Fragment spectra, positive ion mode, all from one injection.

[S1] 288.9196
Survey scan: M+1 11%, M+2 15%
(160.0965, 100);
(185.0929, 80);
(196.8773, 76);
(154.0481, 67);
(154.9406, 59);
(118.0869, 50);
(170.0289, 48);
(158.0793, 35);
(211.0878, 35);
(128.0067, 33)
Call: Reads as inorganic or metal-containing ion. This scan alone may not settle the call. (p = 0.78). RT = 0.7 min CE 15.

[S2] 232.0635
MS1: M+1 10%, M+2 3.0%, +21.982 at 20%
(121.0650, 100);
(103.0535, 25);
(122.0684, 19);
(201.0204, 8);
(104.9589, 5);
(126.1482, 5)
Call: Tentative formulas, best first: C9H14NO4S+ (42% of fragment height). RT = 1.6 min CE 15.

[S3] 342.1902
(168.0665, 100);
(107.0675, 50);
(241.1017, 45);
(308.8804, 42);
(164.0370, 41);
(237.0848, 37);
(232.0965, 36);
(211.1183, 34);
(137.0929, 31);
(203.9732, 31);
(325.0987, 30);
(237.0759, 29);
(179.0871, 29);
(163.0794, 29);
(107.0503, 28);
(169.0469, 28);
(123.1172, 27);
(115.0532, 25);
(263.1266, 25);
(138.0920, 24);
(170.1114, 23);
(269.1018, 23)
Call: Small ions: 123.1172 C9H15+, 107.0503 C7H7O+. The spectrum may be mixed. RT = 2.5 min CE 15.

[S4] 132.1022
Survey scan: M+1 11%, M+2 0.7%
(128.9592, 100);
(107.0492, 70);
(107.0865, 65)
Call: Tentative composition C6H14NO2+. Much of the strong signal is not assigned to this ion. RT = 2.6 min CE 15.

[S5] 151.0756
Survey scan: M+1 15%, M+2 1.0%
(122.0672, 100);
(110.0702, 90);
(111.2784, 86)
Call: Tentative composition C9H11O2+. May be an in-source fragment. Much of the strong signal is not assigned to this ion. RT = 2.9 min CE 15.

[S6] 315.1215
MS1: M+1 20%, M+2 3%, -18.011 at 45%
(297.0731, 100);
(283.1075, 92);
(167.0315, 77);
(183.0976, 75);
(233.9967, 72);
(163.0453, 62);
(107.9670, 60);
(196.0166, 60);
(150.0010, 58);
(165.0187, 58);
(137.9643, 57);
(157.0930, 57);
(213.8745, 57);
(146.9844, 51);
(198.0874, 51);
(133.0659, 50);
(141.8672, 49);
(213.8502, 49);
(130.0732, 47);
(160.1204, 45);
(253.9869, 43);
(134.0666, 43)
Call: Tentative composition C18H19O5+. The call may need more than this one scan. Much of the strong signal is not assigned to this ion. RT = 2.9 min CE 15.

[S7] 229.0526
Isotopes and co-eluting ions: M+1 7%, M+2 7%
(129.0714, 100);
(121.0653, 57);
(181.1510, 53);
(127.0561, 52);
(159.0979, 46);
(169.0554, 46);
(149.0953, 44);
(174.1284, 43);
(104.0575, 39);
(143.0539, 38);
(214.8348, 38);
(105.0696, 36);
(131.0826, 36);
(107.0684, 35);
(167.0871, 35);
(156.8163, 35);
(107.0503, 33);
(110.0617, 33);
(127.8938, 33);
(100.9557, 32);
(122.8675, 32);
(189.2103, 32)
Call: Mass differences fit SO3 to 149.0953, C3H2O3 to 143.0539. Small ions: 107.0503 C7H7O+. RT = 3.4 min CE 15.

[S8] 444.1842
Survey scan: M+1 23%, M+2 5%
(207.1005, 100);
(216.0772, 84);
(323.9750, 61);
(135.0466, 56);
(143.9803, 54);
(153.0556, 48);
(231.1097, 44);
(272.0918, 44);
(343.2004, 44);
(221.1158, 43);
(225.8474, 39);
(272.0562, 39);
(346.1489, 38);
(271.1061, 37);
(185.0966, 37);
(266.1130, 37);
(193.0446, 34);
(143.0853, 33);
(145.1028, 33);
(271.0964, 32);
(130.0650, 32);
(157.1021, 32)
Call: Small ions: 157.1021 C12H13+, 130.0650 C9H8N+. Often a marker: 130.0650 (indole methylene); isomers are possible. RT = 3.9 min CE 15.

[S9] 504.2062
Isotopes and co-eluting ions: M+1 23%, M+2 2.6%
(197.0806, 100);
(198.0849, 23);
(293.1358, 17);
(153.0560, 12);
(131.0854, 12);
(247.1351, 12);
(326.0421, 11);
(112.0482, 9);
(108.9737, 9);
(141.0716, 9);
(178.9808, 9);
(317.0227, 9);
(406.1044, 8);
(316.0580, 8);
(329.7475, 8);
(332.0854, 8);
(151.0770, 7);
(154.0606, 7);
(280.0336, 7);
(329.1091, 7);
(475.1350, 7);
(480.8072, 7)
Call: Ion C22H34NO12+, likely [M+NH4]+ of C22H30O12; structure open. This scan alone may not settle the call. (p = 0.92). RT = 4.2 min CE 15.
Assigned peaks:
- 332.0854 = C9H18NO12+
- 329.1091 = C11H21O11+
- 197.0806 = C10H13O4+
- 178.9808 = C4H3O8+
- 153.0560 = C8H9O3+
- 131.0854 = C10H11+

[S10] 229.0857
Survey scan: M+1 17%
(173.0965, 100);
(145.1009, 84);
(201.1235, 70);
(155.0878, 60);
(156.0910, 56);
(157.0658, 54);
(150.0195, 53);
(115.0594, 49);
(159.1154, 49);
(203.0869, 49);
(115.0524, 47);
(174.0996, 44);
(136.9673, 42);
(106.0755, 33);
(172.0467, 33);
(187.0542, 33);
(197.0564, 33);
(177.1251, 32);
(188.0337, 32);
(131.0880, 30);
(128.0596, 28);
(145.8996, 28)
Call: Tentative composition C14H13O3+. Much of the strong signal is not assigned to this ion. RT = 6.0 min CE 15.

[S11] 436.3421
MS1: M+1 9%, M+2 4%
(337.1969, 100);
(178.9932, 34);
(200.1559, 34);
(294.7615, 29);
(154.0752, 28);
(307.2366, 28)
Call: Tentative composition C26H46NO4+. Much of the strong signal is not assigned to this ion. RT = 8.4 min CE 15.

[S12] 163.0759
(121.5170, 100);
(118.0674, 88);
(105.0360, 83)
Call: Composition C10H11O2+; not identified further. This scan alone may not settle the call. Much of the strong signal is not assigned to this ion. The spectrum may be mixed. RT = 8.6 min CE 15.

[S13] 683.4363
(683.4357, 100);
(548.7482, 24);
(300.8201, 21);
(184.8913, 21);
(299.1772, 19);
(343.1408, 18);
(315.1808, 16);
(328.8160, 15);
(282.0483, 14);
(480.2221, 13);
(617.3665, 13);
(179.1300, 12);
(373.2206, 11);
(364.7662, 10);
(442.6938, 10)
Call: Tentative composition C37H63O11+. This scan alone may not settle the call. RT = 9.0 min CE 15.

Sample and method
Mass spectrometer: Waters SYNAPT G2-S
